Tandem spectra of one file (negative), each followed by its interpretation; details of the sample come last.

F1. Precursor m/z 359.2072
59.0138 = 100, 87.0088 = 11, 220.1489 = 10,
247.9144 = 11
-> Ion formula probably C18H31O7-. The spectrum may be mixed. tR 11.4 min. CE 30.
Assigned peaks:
m/z 59.0138 C2H3O2-
m/z 87.0088 C3H3O3-

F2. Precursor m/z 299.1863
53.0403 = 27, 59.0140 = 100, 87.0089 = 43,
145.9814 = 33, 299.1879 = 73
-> Ion formula probably C16H27O5-. The spectrum may be mixed. tR 11.3 min. CE 30.
Assigned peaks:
m/z 53.0403 C4H5-
m/z 59.0140 C2H3O2-
m/z 87.0089 C3H3O3-
m/z 299.1879 precursor

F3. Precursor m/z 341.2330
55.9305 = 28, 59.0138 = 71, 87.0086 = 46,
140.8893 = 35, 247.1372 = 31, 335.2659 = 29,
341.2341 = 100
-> Ion formula probably C19H33O5-. The spectrum may be mixed. tR 11.3 min. CE 30.

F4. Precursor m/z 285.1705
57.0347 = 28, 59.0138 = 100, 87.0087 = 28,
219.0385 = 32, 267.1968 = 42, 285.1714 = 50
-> Ion formula probably C15H25O5-. The spectrum may be mixed. tR 11.3 min. CE 30.
Assigned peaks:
m/z 57.0347 C3H5O-
m/z 59.0138 C2H3O2-
m/z 87.0087 C3H3O3- loss of C12H22O2
m/z 285.1714 precursor

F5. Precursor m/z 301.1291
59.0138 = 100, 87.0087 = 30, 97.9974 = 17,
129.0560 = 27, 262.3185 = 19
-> Ion formula probably C14H21O7-. The spectrum may be mixed. tR 11.3 min. CE 30.
Assigned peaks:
m/z 59.0138 C2H3O2-
m/z 87.0087 C3H3O3-
m/z 129.0560 C6H9O3- loss of C8H12O4

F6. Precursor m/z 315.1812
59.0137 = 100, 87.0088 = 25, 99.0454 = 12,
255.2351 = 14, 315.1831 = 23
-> Ion formula probably C16H27O6-. The spectrum may be mixed. tR 11.4 min. CE 30.
Assigned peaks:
m/z 59.0137 C2H3O2-
m/z 87.0088 C3H3O3-
m/z 99.0454 C5H7O2-
m/z 315.1831 precursor

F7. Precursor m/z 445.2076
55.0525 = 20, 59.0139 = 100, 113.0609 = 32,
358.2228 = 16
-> Ion formula probably C21H33O10-. A better scan would help confirm this. The spectrum may be mixed. tR 11.3 min. CE 30.
Assigned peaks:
m/z 59.0139 C2H3O2-
m/z 113.0609 C6H9O2-

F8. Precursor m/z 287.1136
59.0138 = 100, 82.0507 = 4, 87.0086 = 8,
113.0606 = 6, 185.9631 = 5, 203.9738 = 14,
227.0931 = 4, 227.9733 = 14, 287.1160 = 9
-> Ion formula probably C13H19O7-. The spectrum may be mixed. tR 11.4 min. CE 30.
Assigned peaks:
m/z 59.0138 C2H3O2-
m/z 87.0086 C3H3O3-
m/z 113.0606 C6H9O2- loss of C7H10O5
m/z 287.1160 precursor

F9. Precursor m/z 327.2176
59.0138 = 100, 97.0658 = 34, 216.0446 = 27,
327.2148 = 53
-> Ion formula probably C18H31O5-. The spectrum may be mixed. tR 11.4 min. CE 30.
Assigned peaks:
m/z 59.0138 C2H3O2-
m/z 97.0658 C6H9O-
m/z 327.2148 precursor

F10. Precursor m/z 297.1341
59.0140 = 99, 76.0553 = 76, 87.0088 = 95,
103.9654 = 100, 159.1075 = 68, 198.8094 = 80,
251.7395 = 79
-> Ion formula probably C15H21O6-. This ion alone may not settle the call. The spectrum may be mixed. tR 11.4 min. CE 30.

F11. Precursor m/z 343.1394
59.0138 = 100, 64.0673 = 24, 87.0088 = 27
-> Ion formula probably C16H23O8-. The spectrum may be mixed. tR 11.3 min. CE 30.
Assigned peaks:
m/z 59.0138 C2H3O2-
m/z 87.0088 C3H3O3-

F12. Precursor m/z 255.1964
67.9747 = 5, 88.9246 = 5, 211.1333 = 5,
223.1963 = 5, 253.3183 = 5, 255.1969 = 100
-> Ion formula probably C15H27O3-. The spectrum may be mixed. tR 11.3 min. CE 30.

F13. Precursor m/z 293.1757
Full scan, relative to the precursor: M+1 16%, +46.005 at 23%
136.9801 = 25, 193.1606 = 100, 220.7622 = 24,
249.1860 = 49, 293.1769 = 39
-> Likely formula C17H26O4 ([M-H]-, ion C17H25O4-). tR 11.3 min. CE 30.
Assigned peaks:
m/z 193.1606 C13H21O- loss of C4H4O3
m/z 249.1860 C16H25O2- loss of CO2
m/z 293.1769 precursor

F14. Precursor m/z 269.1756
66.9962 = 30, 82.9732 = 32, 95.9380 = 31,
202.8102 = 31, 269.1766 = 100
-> Ion formula C15H25O4-; adduct and structure open. A better scan would help confirm this. The spectrum may be mixed. tR 11.4 min. CE 30.

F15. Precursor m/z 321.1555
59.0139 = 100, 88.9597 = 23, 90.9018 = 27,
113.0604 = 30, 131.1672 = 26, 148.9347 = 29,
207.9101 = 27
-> Ion formula probably C14H25O8-. A better scan would help confirm this. Much of the strong signal is not assigned to this ion. The spectrum may be mixed. tR 11.4 min. CE 30.

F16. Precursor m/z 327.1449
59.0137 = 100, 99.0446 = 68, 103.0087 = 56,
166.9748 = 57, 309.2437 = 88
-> Ion formula probably C16H23O7-. A better scan would help confirm this. The spectrum may be mixed. tR 11.3 min. CE 30.

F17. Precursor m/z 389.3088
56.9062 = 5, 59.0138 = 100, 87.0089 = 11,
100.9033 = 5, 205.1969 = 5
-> Tentative formulas, best first: C22H45O3S- (67% of fragment height). The spectrum may be mixed. tR 11.4 min. CE 30.

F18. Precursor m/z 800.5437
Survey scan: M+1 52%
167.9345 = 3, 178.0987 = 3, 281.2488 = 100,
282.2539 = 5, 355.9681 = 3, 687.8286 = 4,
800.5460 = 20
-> Ion formula probably C43H79NO10P-. tR 11.4 min. CE 30.
Assigned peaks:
m/z 281.2488 C18H33O2-
m/z 800.5460 precursor
Possible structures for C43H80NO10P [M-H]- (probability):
15% CCCCCCCCC=CCCCCCCCC(=O)OCC(COP(=O)(O)OCC(N)C(=O)OC)OC(=O)CCCCCCCC=CCCCCCCCC
5% CCCCCCCCC=CCCCCCCCC(=O)OCC(COC(=O)CCCCCCCC=CCCCCCCCC)COP(=O)(O)OCC(N)C(=O)O
80% something else

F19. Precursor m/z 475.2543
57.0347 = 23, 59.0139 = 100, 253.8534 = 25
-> Ion formula probably C23H39O10-. The spectrum may be mixed. tR 11.3 min. CE 30.
Assigned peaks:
m/z 57.0347 C3H5O-
m/z 59.0139 C2H3O2-

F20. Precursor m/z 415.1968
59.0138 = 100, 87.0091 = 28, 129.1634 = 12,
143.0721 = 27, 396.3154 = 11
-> Ion formula probably C20H31O9-. The spectrum may be mixed. tR 11.4 min. CE 30.
Assigned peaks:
m/z 59.0138 C2H3O2-
m/z 87.0091 C3H3O3-
m/z 143.0721 C7H11O3-

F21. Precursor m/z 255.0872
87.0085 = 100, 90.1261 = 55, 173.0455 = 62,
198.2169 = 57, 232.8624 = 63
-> Ion formula probably C12H15O6-. The spectrum may be mixed. tR 11.3 min. CE 30.

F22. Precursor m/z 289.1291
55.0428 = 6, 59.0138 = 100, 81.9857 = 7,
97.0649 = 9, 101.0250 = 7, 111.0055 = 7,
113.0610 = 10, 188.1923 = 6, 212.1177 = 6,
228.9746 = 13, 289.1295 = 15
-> Ion formula C13H21O7-; adduct and structure open. A better scan would help confirm this. The spectrum may be mixed. tR 11.4 min. CE 30.
Assigned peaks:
m/z 59.0138 C2H3O2-
m/z 97.0649 C6H9O- loss of C7H12O6
m/z 101.0250 C4H5O3- loss of C9H16O4
m/z 113.0610 C6H9O2- loss of C7H12O5
m/z 289.1295 precursor

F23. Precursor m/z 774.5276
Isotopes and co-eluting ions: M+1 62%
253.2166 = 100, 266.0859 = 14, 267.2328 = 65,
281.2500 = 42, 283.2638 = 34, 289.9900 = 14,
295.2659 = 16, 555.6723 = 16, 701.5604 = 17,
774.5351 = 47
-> Ion formula probably C41H77NO10P-. tR 11.4 min. CE 30.
Assigned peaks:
m/z 253.2166 C16H29O2-
m/z 267.2328 C17H31O2-
m/z 283.2638 C18H35O2-
m/z 774.5351 precursor

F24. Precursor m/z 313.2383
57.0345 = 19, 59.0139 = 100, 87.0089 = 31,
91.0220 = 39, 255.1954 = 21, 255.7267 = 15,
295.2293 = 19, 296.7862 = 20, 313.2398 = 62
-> Ion formula probably C18H33O4-. The spectrum may be mixed. tR 11.3 min. CE 30.
Assigned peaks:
m/z 57.0345 C3H5O-
m/z 59.0139 C2H3O2-
m/z 87.0089 C3H3O3-
m/z 313.2398 precursor

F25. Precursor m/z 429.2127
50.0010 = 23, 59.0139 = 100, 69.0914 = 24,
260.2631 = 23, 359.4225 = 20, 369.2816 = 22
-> Ion formula C21H33O9-; adduct and structure open. A better scan would help confirm this. The spectrum may be mixed. tR 11.3 min. CE 30.
Assigned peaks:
m/z 59.0139 C2H3O2-

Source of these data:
Organism or sample type: Caenorhabditis elegans
Mass spectrometer: Thermo Orbitrap ID-X Tribrid
Medium: NGM plates with OP50, 51 mM NaCl
Time: day 1 adult
Material: whole worms (day 1 adults)
Genotype: osm-8(dr170) mutant
Method: negative mode lipidomics, C18
Sample: sample source: C.Elegans tissue
Data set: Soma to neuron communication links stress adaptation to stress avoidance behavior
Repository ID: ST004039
